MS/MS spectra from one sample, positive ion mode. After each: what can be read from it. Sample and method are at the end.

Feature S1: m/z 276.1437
84.045:46[C4H6NO+ (loss of C8H16O5)] 86.097:11[C5H12N+ (loss of C7H10O6)] 97.028:11[C5H5O2+ (loss of C7H17NO4)] 112.076:50[C6H10NO+ (loss of C6H12O5)] 126.055:100[C6H8NO2+ (loss of C6H14O4)] 138.055:10[C7H8NO2+ (loss of C5H14O4)] 142.087:14[C7H12NO2+ (loss of C5H10O4)] 157.097:14 184.097:31[C9H14NO3+ (loss of C3H8O3)] 186.077:45[C8H12NO4+ (loss of C4H10O2)] 189.123:11 199.108:13 230.102:11[C10H16NO5+ (loss of C2H6O)] 230.139:66[C11H20NO4+ (loss of CH2O2)] 231.134:25 241.069:11 259.144:64 276.143:42[C12H22NO6+ (precursor)]
Which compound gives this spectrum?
Best ion formula, uncertain: C12H22NO6+. (p = 0.58). Eluted at 3.7 min.

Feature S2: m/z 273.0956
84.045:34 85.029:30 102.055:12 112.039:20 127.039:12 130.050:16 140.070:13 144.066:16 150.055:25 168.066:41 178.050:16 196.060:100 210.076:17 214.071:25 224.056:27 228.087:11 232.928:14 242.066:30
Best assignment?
Best ion formula, uncertain: C12H17O7+. This scan alone may not settle the call. Some main peaks are unassigned, so the spectrum may be mixed. Eluted at 3.8 min.

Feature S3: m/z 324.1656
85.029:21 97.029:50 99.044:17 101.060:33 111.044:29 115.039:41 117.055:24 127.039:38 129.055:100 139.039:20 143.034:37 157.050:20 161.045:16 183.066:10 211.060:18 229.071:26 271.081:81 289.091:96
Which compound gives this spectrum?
Small ions: 117.055 C5H9O3+, 115.039 C5H7O3+, 99.044 C5H7O2+, 97.029 C5H5O2+, 85.029 C4H5O2+. No formula scored well. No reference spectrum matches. Eluted at 3.8 min.

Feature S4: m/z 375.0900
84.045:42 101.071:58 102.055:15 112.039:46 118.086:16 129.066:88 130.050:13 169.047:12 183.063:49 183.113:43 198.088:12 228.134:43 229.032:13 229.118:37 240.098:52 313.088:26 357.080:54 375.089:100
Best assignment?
Composition C13H20NaO11+; not identified further. This scan alone may not settle the call. Eluted at 3.8 min.

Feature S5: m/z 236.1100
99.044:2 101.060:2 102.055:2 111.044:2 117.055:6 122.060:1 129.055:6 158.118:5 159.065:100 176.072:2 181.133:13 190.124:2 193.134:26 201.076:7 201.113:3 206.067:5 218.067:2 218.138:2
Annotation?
No formula scored well. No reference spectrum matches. Eluted at 3.8 min.

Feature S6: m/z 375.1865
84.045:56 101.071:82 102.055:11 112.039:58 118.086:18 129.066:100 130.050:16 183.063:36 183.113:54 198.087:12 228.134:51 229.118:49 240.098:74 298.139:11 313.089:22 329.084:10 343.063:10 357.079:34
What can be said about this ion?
Small ions: 130.050 C5H8NO3+, 129.066 C5H9N2O2+, 118.086 C5H12NO2+, 112.039 C5H6NO2+, 102.055 C4H8NO2+, 101.071 C4H9N2O+, 84.045 C4H6NO+. Formula candidates: C15H27N4O7+ 0.13. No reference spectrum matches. Eluted at 3.9 min.

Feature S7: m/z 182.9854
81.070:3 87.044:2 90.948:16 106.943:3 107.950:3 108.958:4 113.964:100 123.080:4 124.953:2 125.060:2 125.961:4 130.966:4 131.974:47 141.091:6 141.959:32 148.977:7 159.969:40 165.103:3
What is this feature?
Likely inorganic or metal-containing ion. (p = 0.80). Eluted at 3.9 min.

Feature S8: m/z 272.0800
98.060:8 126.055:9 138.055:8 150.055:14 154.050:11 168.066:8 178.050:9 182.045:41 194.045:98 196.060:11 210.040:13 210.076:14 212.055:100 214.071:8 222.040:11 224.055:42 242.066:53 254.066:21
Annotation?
Likely metal adduct ion. (p = 0.62). Eluted at 3.9 min.

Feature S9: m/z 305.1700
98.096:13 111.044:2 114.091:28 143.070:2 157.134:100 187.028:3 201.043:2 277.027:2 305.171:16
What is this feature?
Formula candidates: C13H25N2O6+ 0.57. The first would be C13H24N2O6 as [M+H]+. Under C13H25N2O6+: fragments: 157.134 C8H17N2O+, 114.091 C6H12NO+, 98.096 C6H12N+. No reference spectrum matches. Eluted at 3.9 min.

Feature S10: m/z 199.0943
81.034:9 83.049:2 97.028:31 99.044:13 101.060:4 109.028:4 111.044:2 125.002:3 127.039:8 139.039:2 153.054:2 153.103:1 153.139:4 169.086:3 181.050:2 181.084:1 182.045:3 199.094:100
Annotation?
Small ions: 139.039 C7H7O3+. Formula candidates: C8H16NaO4+ 0.16. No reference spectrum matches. Eluted at 3.9 min.

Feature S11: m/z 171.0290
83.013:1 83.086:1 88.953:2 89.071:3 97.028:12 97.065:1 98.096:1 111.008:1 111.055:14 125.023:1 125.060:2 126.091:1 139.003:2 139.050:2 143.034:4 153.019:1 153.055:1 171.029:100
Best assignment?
Likely formula C7H6O5 ([M+H]+, ion C7H7O5+). Eluted at 4.0 min.

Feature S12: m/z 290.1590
84.045:16[C4H6NO+] 86.097:35[C5H12N+] 97.029:15[C5H5O2+ (loss of C8H19NO4)] 101.060:10[C5H9O2+ (loss of C8H15NO4)] 102.055:26[C4H8NO2+ (loss of C9H16O4)] 127.039:18[C6H7O3+ (loss of C7H17NO3)] 138.055:12[C7H8NO2+ (loss of C6H16O4)] 143.058:9 146.118:40[C7H16NO2+ (loss of C6H8O4)] 156.066:17[C7H10NO3+ (loss of C6H14O3)] 184.061:17 212.128:18[C11H18NO3+ (loss of C2H6O3)] 216.087:10[C9H14NO5+ (loss of C4H10O)] 224.128:16[C12H18NO3+ (loss of CH6O3)] 230.139:24[C11H20NO4+ (loss of C2H4O2)] 244.081:62 272.149:100[C13H22NO5+ (loss of H2O)] 290.160:49[C13H24NO6+ (precursor)]
Annotation?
Best ion formula, uncertain: C13H24NO6+. (p = 0.65). Eluted at 4.0 min.

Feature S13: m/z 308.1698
86.097:27[C5H12N+] 97.028:10[C5H5O2+] 102.055:16[C4H8NO2+] 127.039:15[C6H7O3+ (loss of C7H19NO4)] 129.055:7[C6H9O3+ (loss of C7H17NO4)] 143.058:6 145.050:6[C6H9O4+ (loss of C7H17NO3)] 146.118:38[C7H16NO2+ (loss of C6H10O5)] 158.118:6[C8H16NO2+ (loss of C5H10O5)] 167.118:6 193.017:7 195.113:42 212.128:14[C11H18NO3+ (loss of C2H8O4)] 224.128:17[C12H18NO3+ (loss of CH8O4)] 230.139:17[C11H20NO4+ (loss of C2H6O3)] 272.149:100[C13H22NO5+ (loss of 2 H2O)] 290.160:90[C13H24NO6+ (loss of H2O)] 308.171:37[C13H26NO7+ (precursor)]
Best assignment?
Likely formula C13H25NO7 ([M+H]+, ion C13H26NO7+). (p = 0.84). Eluted at 4.0 min.

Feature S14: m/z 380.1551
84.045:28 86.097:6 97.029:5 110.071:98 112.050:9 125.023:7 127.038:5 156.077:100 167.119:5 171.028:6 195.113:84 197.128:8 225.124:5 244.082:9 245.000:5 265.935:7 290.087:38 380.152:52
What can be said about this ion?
Small ions: 167.119 C9H15N2O+, 156.077 C6H10N3O2+, 112.050 C4H6N3O+, 86.097 C5H12N+, 84.045 C4H6NO+. No formula scored well. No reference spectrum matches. Eluted at 4.0 min.

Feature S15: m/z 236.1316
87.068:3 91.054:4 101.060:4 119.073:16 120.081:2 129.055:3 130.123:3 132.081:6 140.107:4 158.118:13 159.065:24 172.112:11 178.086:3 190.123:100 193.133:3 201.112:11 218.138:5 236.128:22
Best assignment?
Small ions: 158.118 C8H16NO2+. No formula scored well. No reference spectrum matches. Eluted at 4.0 min.

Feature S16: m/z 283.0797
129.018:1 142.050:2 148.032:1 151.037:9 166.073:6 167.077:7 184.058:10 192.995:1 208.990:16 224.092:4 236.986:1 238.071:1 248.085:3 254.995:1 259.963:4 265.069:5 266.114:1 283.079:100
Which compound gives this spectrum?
Best ion formula, uncertain: C11H16NaO7+. Another ion of the same compound would help confirm this. Eluted at 4.1 min.

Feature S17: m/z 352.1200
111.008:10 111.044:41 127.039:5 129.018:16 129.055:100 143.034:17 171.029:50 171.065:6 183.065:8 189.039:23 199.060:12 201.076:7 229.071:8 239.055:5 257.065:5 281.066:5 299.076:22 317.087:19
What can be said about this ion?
Small ions: 127.039 C6H7O3+, 111.044 C6H7O2+, 111.008 C5H3O3+. Formula candidates: C11H23NNaO10+ 0.09. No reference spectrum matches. Eluted at 4.1 min.

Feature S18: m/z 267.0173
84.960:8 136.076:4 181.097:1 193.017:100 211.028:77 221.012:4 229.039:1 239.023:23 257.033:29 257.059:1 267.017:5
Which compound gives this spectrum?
Likely metal adduct ion. (p = 0.89). Eluted at 4.1 min.

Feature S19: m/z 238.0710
81.034:4 84.045:20[C4H6NO+ (loss of C7H6O4)] 85.029:11[C4H5O2+ (loss of C7H7NO3)] 86.032:5 96.044:4 97.029:2 107.049:2 114.055:52[C5H8NO2+ (loss of C6H4O3)] 128.042:2 131.035:1 142.050:100[C6H8NO3+ (loss of C5H4O2)] 145.050:2 146.053:2 164.071:20[C9H10NO2+ (loss of C2H2O3)] 170.045:6[C7H8NO4+ (loss of C4H4O)] 192.066:7[C10H10NO3+ (loss of CH2O2)] 203.091:3 238.071:12[C11H12NO5+ (precursor)]
What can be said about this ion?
Tentatively O=C(CN1C(=O)CCC1C(=O)O)c1ccco1 (C11H11NO5, [M+H]+). (p = 0.68). Eluted at 4.1 min.
Possible structures for C11H11NO5 [M+H]+ (probability): O=C(CN1C(=O)CCC1C(=O)O)c1ccco1 (68%) | not listed (32%)

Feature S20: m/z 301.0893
81.034:15[C5H5O+] 83.049:12[C5H7O+] 85.029:6[C4H5O2+] 95.049:7[C6H7O+] 97.029:8[C5H5O2+] 109.029:27[C6H5O2+ (loss of C5H13NaO6)] 111.044:11[C6H7O2+ (loss of C5H11NaO6)] 113.059:9[C6H9O2+ (loss of C5H9NaO6)] 127.039:9[C6H7O3+ (loss of C5H11NaO5)] 139.039:9[C7H7O3+ (loss of C4H11NaO5)] 158.118:8 171.029:8[C7H7O5+ (loss of C4H11NaO3)] 199.058:15[C7H12NaO5+ (loss of C4H6O3)] 204.063:15 211.022:6[C7H8NaO6+ (loss of C4H10O2)] 260.118:33 283.079:15[C11H16NaO7+ (loss of H2O)] 301.089:100[C11H18NaO8+ (precursor)]
Annotation?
Likely formula C11H18O8 ([M+Na]+, ion C11H18NaO8+). (p = 0.92). Eluted at 4.1 min.

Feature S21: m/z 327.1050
90.977:6 96.045:1 97.028:1 104.992:1 115.086:1 151.037:1 199.021:1[C6H8NaO6+ (loss of C7H12O2)] 242.166:1 242.288:1 259.115:21 281.097:5 295.125:5 309.058:1 309.094:20[C13H18NaO7+ (loss of H2O)] 327.105:100[C13H20NaO8+ (precursor)]
Which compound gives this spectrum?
Best ion formula, uncertain: C13H20NaO8+. (p = 0.61). Eluted at 4.1 min.

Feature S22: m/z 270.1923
86.097:2 98.060:5[C5H8NO+ (loss of C7H16N4O)] 128.034:1 138.128:1 141.102:2 156.029:6 166.123:2 182.165:3 183.149:23[C10H19N2O+ (loss of C2H5N3O)] 210.160:3 211.144:82[C11H19N2O2+ (loss of CH5N3)] 225.171:2 228.171:1 253.166:14[C12H21N4O2+ (loss of NH3)] 270.192:100[C12H24N5O2+ (precursor)]
Annotation?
[M+H]+ of C12H23N5O2; a weak lead is cyclo(L-Leu-Arg), CC(C)CC1NC(=O)C(CCCNC(=N)N)NC1=O or something close to it. (p = 0.51). Eluted at 4.2 min.
Possible structures for C12H23N5O2 [M+H]+ (probability): cyclo(L-Leu-Arg), CC(C)CC1NC(=O)C(CCCNC(=N)N)NC1=O (36%) | CCC(C)C1NC(=O)C(CCCNC(=N)N)NC1=O (in silico) (8%) | not listed (56%)

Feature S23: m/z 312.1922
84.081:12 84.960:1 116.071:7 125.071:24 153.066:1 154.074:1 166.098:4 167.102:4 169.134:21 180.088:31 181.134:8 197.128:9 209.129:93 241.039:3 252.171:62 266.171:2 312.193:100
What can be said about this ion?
Precursor loses C2H4O2 to 252.171. Small ions: 169.134 C9H17N2O+, 116.071 C5H10NO2+, 84.081 C5H10N+. No formula scored well. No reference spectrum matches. Eluted at 4.2 min.

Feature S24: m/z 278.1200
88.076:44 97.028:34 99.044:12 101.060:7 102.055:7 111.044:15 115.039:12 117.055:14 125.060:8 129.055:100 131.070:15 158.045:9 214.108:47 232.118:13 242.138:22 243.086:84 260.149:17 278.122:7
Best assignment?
Small ions: 102.055 C4H8NO2+, 101.060 C5H9O2+, 97.028 C5H5O2+, 88.076 C4H10NO+. No formula scored well. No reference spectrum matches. Eluted at 4.3 min.

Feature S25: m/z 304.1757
91.054:2 98.060:7[C5H8NO+] 111.044:2 120.081:5[C8H10N+ (loss of C7H12N4O2)] 138.055:2 140.070:2 158.082:1 172.113:2 175.087:3 200.107:5[C13H14NO+ (loss of C2H8N4O)] 216.150:3 217.134:29[C13H17N2O+ (loss of C2H5N3O)] 244.081:2 244.144:6[C14H18N3O+ (loss of CH4N2O)] 245.128:96[C14H17N2O2+ (loss of CH5N3)] 259.155:1 287.150:14[C15H19N4O2+ (loss of NH3)] 304.176:100[C15H22N5O2+ (precursor)]
What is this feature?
Likely N=C(N)NCCCC1NC(=O)C(Cc2ccccc2)NC1=O or a close isomer (C15H21N5O2, [M+H]+). (p = 0.74). Eluted at 4.3 min.
Possible structures for C15H21N5O2 [M+H]+ (probability): N=C(N)NCCCC1NC(=O)C(Cc2ccccc2)NC1=O (74%) | not listed (26%)

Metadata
Species: Serratia plymuthica
Mass spectrometer: Q-Exactive
Preparation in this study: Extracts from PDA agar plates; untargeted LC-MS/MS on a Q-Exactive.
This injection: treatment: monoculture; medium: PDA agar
Study: Fusarium - Serratia Interaction
